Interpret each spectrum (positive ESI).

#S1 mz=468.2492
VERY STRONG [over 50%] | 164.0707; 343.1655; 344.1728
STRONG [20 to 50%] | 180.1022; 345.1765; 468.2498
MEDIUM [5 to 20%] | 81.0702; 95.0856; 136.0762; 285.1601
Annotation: Ranked ion formulas (unconfirmed): C26H34N3O5+ 0.58. The first would be C26H33N3O5 as [M+H]+. Under C26H34N3O5+: assigned ions: 343.1655 C19H23N2O4+, 285.1601 C17H21N2O2+, 180.1022 C10H14NO2+, 164.0707 C9H10NO2+, 136.0762 C8H10NO+, 95.0856 C7H11+, 81.0702 C6H9+. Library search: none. RT = 4.5 min

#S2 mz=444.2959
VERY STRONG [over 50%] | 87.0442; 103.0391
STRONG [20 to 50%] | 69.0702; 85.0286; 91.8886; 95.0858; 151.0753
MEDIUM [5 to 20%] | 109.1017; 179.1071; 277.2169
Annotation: Ion formula probably C23H42NO7+. RT = 4.5 min.
Annotated peaks: 277.2169: C18H29O2+ (loss of C5H13NO5); 179.1071: C11H15O2+; 151.0753: C9H11O2+; 109.1017: C8H13+; 103.0391: C4H7O3+; 95.0858: C7H11+; 87.0442: C4H7O2+; 85.0286: C4H5O2+; 69.0702: C5H9+

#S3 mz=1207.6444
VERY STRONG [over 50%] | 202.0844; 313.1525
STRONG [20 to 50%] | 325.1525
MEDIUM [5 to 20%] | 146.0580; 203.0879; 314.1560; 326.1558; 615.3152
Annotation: Ion formula probably C66H88N8NaO12+. RT = 4.5 min.
Annotated peaks: 146.0580: C7H9NNaO+
Ranked candidates for C33H44N4O6 [2M+Na]+: 0.30 Urobilinogen, CCC1=C(C)C(Cc2[nH]c(Cc3[nH]c(CC4NC(=O)C(C)=C4CC)c(C)c3CCC(=O)O)c(CCC(=O)O)c2C)NC1=O; 0.70 something else

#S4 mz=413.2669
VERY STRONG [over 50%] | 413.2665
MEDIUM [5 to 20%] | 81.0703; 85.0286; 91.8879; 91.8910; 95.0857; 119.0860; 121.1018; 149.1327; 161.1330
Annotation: Ion formula probably C24H38NaO4+. RT = 4.5 min.
Annotated peaks: 413.2665: C24H38NaO4+ precursor; 161.1330: C12H17+; 149.1327: C11H17+; 121.1018: C9H13+; 119.0860: C9H11+; 95.0857: C7H11+; 85.0286: C4H5O2+; 81.0703: C6H9+
Ranked candidates for C24H38O4 [M+Na]+: 0.26 3a,7k-chenodeoxy-cholic-acid, CC(CCC(=O)O)C1CCC2C3C(=O)CC4CC(O)CCC4(C)C3CCC12C; 0.05 12alpha-hydroxy-3-oxo-5beta-cholan-24-oate, CC(CCC(=O)O)C1CCC2C3CCC4CC(=O)CCC4(C)C3CC(O)C12C; 0.04 3beta,6beta-Dihydroxychol-4-en-24-oic Acid, CC(CCC(=O)O)C1CCC2C3CC(O)C4=CC(O)CCC4(C)C3CCC12C; 0.04 3beta,7beta-Dihydroxychol-5-en-24-oic Acid, CC(CCC(=O)O)C1CCC2C3C(O)C=C4CC(O)CCC4(C)C3CCC12C; 0.61 something else

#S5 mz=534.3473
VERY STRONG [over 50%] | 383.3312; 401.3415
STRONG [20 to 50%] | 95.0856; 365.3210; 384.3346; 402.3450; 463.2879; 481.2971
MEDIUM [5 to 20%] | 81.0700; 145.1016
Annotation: Ion C27H52NO7S+, likely [M+NH4]+ of C27H48O7S; structure open. RT = 4.5 min

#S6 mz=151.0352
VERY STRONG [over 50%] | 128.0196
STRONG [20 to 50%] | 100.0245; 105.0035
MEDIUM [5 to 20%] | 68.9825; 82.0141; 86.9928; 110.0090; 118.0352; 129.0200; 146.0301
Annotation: Reads as magnesium adduct ion (MgC5H7N2O2+). RT = 4.6 min

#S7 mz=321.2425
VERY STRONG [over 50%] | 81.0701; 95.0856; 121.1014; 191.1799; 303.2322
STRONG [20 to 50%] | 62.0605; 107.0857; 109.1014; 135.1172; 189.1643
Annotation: Ion C20H33O3+, likely [M+H]+ of C20H32O3; structure open. RT = 4.6 min.
Annotated peaks: 303.2322: C20H31O2+ (loss of H2O); 191.1799: C14H23+ (loss of C6H10O3); 189.1643: C14H21+ (loss of C6H12O3); 135.1172: C10H15+ (loss of C10H18O3); 121.1014: C9H13+; 109.1014: C8H13+; 107.0857: C8H11+; 95.0856: C7H11+; 81.0701: C6H9+

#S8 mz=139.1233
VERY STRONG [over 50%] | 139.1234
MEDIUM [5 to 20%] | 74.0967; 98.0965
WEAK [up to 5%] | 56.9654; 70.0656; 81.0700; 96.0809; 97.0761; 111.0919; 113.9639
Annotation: Ion formula probably C8H15N2+. A better scan would help confirm this. RT = 4.6 min.
Annotated peaks: 139.1234: C8H15N2+ precursor; 111.0919: C6H11N2+ (loss of C2H4); 98.0965: C6H12N+ (loss of C2H3N); 97.0761: C5H9N2+ (loss of C3H6); 96.0809: C6H10N+ (loss of C2H5N); 81.0700: C6H9+ (loss of C2H6N2); 74.0967: C4H12N+ (loss of C4H3N); 70.0656: C4H8N+ (loss of C4H7N)

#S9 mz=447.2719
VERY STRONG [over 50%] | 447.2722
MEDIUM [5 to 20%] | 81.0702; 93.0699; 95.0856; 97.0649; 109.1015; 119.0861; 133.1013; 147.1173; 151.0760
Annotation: Ion formula probably C24H40NaO6+. RT = 4.6 min.
Annotated peaks: 447.2722: C24H40NaO6+ precursor; 151.0760: C9H11O2+; 147.1173: C11H15+; 133.1013: C10H13+; 119.0861: C9H11+; 109.1015: C8H13+; 97.0649: C6H9O+; 95.0856: C7H11+; 93.0699: C7H9+; 81.0702: C6H9+

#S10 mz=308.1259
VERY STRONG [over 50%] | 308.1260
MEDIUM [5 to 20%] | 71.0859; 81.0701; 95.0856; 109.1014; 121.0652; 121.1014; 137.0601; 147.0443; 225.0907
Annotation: Ion formula probably C17H19NNaO3+. A better scan would help confirm this. RT = 4.6 min.
Annotated peaks: 308.1260: C17H19NNaO3+ precursor; 225.0907: C15H13O2+ (loss of C2H6NNaO); 147.0443: C9H7O2+ (loss of C8H12NNaO); 137.0601: C8H9O2+ (loss of C9H10NNaO); 121.1014: C9H13+ (loss of C8H6NNaO3); 121.0652: C8H9O+ (loss of C9H10NNaO2); 109.1014: C8H13+ (loss of C9H6NNaO3); 95.0856: C7H11+; 81.0701: C6H9+; 71.0859: C5H11+
Ranked candidates for C17H19NO3 [M+Na]+: 0.21 Piperine, O=C(C=CC=Cc1ccc2c(c1)OCO2)N1CCCCC1; 0.79 something else

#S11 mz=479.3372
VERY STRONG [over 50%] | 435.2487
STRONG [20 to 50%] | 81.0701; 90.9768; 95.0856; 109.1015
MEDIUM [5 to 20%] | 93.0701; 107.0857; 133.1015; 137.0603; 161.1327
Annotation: Ion C28H47O6+, likely [M+H]+ of C28H46O6; structure open. A better scan would help confirm this. RT = 4.6 min.
Annotated peaks: 161.1327: C12H17+; 137.0603: C8H9O2+; 133.1015: C10H13+; 109.1015: C8H13+; 107.0857: C8H11+; 95.0856: C7H11+; 93.0701: C7H9+; 81.0701: C6H9+

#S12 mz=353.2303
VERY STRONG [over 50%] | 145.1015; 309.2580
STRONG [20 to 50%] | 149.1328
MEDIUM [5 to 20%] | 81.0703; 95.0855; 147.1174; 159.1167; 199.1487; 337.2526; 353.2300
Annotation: Ion formula probably C18H34NaO5+. A better scan would help confirm this. Much of the strong signal is not assigned to this ion. RT = 4.6 min

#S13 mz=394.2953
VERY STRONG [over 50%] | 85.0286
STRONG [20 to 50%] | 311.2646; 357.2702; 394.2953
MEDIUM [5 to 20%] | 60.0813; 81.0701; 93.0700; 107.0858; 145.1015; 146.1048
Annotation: Ion formula probably C23H40NO4+. RT = 4.7 min.
Annotated peaks: 394.2953: C23H40NO4+ precursor; 145.1015: C11H13+; 107.0858: C8H11+; 93.0700: C7H9+; 85.0286: C4H5O2+; 81.0701: C6H9+; 60.0813: C3H10N+

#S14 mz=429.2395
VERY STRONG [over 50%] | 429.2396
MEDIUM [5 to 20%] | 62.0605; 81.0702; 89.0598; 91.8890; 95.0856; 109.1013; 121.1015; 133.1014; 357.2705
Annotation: Ion formula probably C24H38KO4+. A better scan would help confirm this. RT = 4.7 min.
Annotated peaks: 429.2396: C24H38KO4+ precursor; 133.1014: C10H13+; 121.1015: C9H13+; 109.1013: C8H13+; 95.0856: C7H11+; 81.0702: C6H9+

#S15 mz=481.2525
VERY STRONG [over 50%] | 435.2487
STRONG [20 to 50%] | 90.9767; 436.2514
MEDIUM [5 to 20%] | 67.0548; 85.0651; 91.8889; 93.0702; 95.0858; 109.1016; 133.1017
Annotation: By mass alone: 133.1017 C10H13+, 109.1016 C8H13+, 95.0858 C7H11+, 93.0702 C7H9+, 85.0651 C5H9O+, 67.0548 C5H7+. No formula scored well. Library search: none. RT = 4.7 min

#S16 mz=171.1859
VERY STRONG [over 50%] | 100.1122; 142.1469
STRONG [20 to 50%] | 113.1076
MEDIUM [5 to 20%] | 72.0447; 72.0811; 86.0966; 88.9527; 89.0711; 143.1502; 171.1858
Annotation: Ion C10H23N2+, likely [M+H]+ of C10H22N2; structure open. RT = 4.7 min.
Annotated peaks: 171.1858: C10H23N2+ precursor; 113.1076: C6H13N2+ (loss of C4H10); 100.1122: C6H14N+ (loss of C4H9N); 86.0966: C5H12N+ (loss of C5H11N); 72.0811: C4H10N+ (loss of C6H13N)
Ranked candidates for C10H22N2 [M+H]+: 0.17 N,N,N',N'-tetraethylethene-1,2-diamine, CCN(C=CN(CC)CC)CC; 0.83 something else

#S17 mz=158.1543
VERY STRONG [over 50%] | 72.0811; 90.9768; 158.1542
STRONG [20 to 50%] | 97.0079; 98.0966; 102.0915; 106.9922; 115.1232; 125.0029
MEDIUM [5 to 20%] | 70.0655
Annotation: Ion C9H20NO+, likely [M+H]+ of C9H19NO; structure open. RT = 4.7 min

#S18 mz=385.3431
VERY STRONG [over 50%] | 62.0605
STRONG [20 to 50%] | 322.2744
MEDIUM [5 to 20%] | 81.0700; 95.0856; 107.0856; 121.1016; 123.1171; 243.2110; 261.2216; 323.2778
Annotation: Ion formula probably C22H45N2O3+. A better scan would help confirm this. RT = 4.7 min.
Annotated peaks: 322.2744: C20H36NO2+ (loss of C2H9NO); 123.1171: C9H15+; 121.1016: C9H13+; 107.0856: C8H11+; 95.0856: C7H11+; 81.0700: C6H9+; 62.0605: C2H8NO+

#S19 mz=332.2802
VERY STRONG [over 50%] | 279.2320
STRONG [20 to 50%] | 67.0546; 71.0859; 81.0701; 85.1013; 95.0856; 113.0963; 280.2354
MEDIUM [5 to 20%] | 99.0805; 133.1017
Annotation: Ion C18H38NO4+, likely [M+NH4]+ of C18H34O4; structure open. RT = 4.8 min.
Annotated peaks: 279.2320: C18H31O2+ (loss of 2 H2O + NH3); 133.1017: C10H13+ (loss of C8H25NO4); 113.0963: C7H13O+; 99.0805: C6H11O+; 95.0856: C7H11+; 85.1013: C6H13+; 81.0701: C6H9+; 71.0859: C5H11+; 67.0546: C5H7+

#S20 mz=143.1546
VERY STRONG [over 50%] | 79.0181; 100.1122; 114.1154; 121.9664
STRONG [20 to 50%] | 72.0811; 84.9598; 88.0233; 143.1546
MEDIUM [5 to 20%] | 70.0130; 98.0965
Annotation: Ion C8H19N2+, likely [M+H]+ of C8H18N2; structure open. RT = 4.8 min.
Annotated peaks: 143.1546: C8H19N2+ precursor; 100.1122: C6H14N+ (loss of C2H5N); 98.0965: C6H12N+ (loss of C2H7N); 72.0811: C4H10N+ (loss of C4H9N)

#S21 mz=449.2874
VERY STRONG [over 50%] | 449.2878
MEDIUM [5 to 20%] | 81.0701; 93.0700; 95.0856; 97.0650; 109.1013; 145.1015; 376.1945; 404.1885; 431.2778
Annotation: Ion formula probably C24H42NaO6+. A better scan would help confirm this. RT = 4.8 min.
Annotated peaks: 449.2878: C24H42NaO6+ precursor; 431.2778: C24H40NaO5+ (loss of H2O); 145.1015: C11H13+; 109.1013: C8H13+; 97.0650: C6H9O+; 95.0856: C7H11+; 93.0700: C7H9+; 81.0701: C6H9+

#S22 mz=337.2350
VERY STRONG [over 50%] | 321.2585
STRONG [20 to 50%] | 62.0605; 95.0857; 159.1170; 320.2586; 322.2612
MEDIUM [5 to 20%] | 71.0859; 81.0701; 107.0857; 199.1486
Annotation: Ion formula probably C18H34NaO4+. A better scan would help confirm this. RT = 4.8 min

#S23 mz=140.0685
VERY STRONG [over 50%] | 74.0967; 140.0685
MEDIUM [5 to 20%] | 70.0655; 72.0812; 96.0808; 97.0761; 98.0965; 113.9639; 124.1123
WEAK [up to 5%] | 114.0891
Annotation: By mass alone: 72.0812 C4H10N+, 70.0655 C4H8N+. No formula scored well. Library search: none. RT = 4.8 min

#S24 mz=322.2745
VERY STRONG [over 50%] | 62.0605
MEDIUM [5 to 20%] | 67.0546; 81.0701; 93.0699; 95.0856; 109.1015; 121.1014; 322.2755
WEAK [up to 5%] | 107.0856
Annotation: Tentatively the lipid NAE 18:3 (C20H35NO2, [M+H]+). RT = 4.9 min.
Annotated peaks: 322.2755: C20H36NO2+ precursor; 121.1014: C9H13+; 109.1015: C8H13+; 107.0856: C8H11+; 95.0856: C7H11+; 93.0699: C7H9+; 81.0701: C6H9+; 67.0546: C5H7+; 62.0605: C2H8NO+

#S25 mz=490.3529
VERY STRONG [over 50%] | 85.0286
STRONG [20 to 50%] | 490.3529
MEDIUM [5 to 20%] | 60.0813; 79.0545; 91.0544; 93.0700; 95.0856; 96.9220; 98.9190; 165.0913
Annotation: Tentatively the lipid CAR 22:5;O (C29H47NO5, [M+H]+). RT = 4.9 min.
Annotated peaks: 490.3529: C29H48NO5+ precursor; 165.0913: C10H13O2+; 95.0856: C7H11+; 93.0700: C7H9+; 91.0544: C7H7+; 85.0286: C4H5O2+; 79.0545: C6H7+; 60.0813: C3H10N+

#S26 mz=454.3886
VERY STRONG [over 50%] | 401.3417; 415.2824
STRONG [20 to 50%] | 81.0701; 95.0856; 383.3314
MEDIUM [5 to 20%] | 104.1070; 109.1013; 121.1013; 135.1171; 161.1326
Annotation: Ion C27H52NO4+, likely [M+NH4]+ of C27H48O4; structure open. Class: Steroids and steroid derivatives. RT = 4.9 min.
Annotated peaks: 401.3417: C27H45O2+ (loss of 2 H2O + NH3); 383.3314: C27H43O+ (loss of H9NO3); 161.1326: C12H17+; 135.1171: C10H15+; 121.1013: C9H13+; 109.1013: C8H13+; 95.0856: C7H11+; 81.0701: C6H9+

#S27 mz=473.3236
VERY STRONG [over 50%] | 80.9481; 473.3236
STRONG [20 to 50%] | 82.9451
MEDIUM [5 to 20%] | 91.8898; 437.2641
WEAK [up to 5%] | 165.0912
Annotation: Ion formula probably C27H46NaO5+. This ion alone may not settle the call. Much of the strong signal is not assigned to this ion. RT = 5.0 min

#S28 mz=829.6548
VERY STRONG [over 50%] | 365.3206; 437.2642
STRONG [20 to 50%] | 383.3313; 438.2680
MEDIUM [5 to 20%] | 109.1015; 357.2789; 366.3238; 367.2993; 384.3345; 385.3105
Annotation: By mass alone: 109.1015 C8H13+. No formula scored well. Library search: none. RT = 5.0 min

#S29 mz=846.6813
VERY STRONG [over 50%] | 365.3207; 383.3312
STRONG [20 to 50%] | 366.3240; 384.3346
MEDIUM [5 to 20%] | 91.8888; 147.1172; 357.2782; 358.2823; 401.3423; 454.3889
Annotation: By mass alone: 147.1172 C11H15+. No formula scored well. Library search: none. RT = 5.0 min

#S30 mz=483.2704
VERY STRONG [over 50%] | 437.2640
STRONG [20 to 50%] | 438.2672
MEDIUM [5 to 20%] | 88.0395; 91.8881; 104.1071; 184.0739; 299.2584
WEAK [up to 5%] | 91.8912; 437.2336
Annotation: By mass alone: 104.1071 C5H14NO+, 88.0395 C3H6NO2+. No formula scored well. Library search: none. RT = 5.0 min

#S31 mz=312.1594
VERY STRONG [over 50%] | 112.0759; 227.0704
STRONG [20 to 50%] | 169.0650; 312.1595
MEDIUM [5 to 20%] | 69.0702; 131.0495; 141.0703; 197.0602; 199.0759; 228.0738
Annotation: Likely Piperettine, O=C(C=CC=CC=Cc1ccc2c(c1)OCO2)N1CCCCC1 (C19H21NO3, [M+H]+). Class: Benzodioxoles. RT = 5.0 min.
Annotated peaks: 312.1595: C19H22NO3+ precursor; 227.0704: C14H11O3+ (piece *C(=O)C=CC=CC=Cc1ccc2c(c1)OCO2); 199.0759: C13H11O2+ (piece *C=CC=CC=Cc1ccc2c(c1)OCO2); 197.0602: C13H9O2+ (loss of C6H13NO); 169.0650: C12H9O+ (loss of C7H13NO2); 141.0703: C11H9+ (loss of C8H13NO3); 131.0495: C9H7O+ (loss of C10H15NO2); 112.0759: C6H10NO+ (piece *C(=O)N1CCCCC1); 69.0702: C5H9+
Ranked candidates for C19H21NO3 [M+H]+: 0.72 Piperettine, O=C(C=CC=CC=Cc1ccc2c(c1)OCO2)N1CCCCC1; 0.28 something else

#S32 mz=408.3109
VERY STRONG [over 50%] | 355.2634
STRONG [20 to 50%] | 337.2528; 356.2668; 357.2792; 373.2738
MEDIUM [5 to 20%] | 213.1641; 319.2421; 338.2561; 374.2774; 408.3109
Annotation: [M+NH4]+ of C24H38O4; a weak lead is 7alpha-hydroxy-3-oxo-5beta-cholan-24-oate, CC(CCC(=O)O)C1CCC2C3C(O)CC4CC(=O)CCC4(C)C3CCC12C or something close to it. RT = 5.0 min.
Annotated peaks: 408.3109: C24H42NO4+ precursor; 373.2738: C24H37O3+ (loss of H2O + NH3); 355.2634: C24H35O2+ (loss of 2 H2O + NH3); 337.2528: C24H33O+ (loss of H9NO3); 319.2421: C24H31+ (loss of H11NO4); 213.1641: C16H21+ (loss of C8H21NO4)
Ranked candidates for C24H38O4 [M+NH4]+: 0.42 7alpha-hydroxy-3-oxo-5beta-cholan-24-oate, CC(CCC(=O)O)C1CCC2C3C(O)CC4CC(=O)CCC4(C)C3CCC12C; 0.24 12alpha-hydroxy-3-oxo-5beta-cholan-24-oate, CC(CCC(=O)O)C1CCC2C3CCC4CC(=O)CCC4(C)C3CC(O)C12C; 0.06 3beta-Hydroxy-11-oxo-5beta-cholan-24-oic Acid, CC(CCC(=O)O)C1CCC2C3CCC4CC(O)CCC4(C)C3C(=O)CC12C; 0.05 CC(CCC(=O)O)C1CCC2C3CC(=O)C4CC(O)CCC4(C)C3CCC12C; 0.23 something else

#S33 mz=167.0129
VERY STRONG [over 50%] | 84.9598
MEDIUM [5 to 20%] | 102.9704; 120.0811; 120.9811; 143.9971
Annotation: Reads as inorganic or metal-containing ion. RT = 5.0 min

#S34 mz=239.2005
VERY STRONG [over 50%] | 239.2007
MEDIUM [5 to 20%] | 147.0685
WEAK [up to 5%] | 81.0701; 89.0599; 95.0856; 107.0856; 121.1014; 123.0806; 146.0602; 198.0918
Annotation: The ion is C15H27O2+. RT = 5.0 min.
Annotated peaks: 239.2007: C15H27O2+ precursor; 123.0806: C8H11O+ (loss of C7H16O); 121.1014: C9H13+ (loss of C6H14O2); 107.0856: C8H11+ (loss of C7H16O2); 95.0856: C7H11+ (loss of C8H16O2); 81.0701: C6H9+ (loss of C9H18O2)

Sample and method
Species: Homo sapiens
Acquired on: Q Exactive
Preparation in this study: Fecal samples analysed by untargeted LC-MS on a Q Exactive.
Material: feces
Clinical group: inflammatory bowel disease
Dataset: IBD Stool Samples Metabolomics
